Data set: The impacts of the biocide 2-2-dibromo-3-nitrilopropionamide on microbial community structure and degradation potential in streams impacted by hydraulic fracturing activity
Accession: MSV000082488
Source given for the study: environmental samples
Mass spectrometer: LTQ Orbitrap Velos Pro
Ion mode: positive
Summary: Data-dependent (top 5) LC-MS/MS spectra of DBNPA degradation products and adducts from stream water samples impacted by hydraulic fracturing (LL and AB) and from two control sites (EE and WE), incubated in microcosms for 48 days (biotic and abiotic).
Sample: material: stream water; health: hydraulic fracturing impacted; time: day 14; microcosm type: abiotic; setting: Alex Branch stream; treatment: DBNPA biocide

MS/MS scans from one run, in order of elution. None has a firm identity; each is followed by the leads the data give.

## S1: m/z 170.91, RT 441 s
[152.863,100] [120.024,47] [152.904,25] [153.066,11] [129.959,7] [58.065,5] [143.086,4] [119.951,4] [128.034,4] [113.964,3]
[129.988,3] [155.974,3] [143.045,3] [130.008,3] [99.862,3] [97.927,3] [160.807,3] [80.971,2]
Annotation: Reads as inorganic or metal-containing ion. This scan alone may not settle the call.

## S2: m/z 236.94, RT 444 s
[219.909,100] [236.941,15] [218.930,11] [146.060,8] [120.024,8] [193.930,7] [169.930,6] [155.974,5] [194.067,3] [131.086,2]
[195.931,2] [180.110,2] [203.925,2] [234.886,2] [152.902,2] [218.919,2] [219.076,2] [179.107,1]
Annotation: Reads as inorganic or metal-containing ion.

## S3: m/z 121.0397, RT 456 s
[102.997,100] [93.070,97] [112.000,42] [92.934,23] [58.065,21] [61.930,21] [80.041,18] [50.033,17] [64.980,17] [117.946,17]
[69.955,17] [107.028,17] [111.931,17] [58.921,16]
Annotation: Low-mass fragments fit 58.065 C3H8N+.
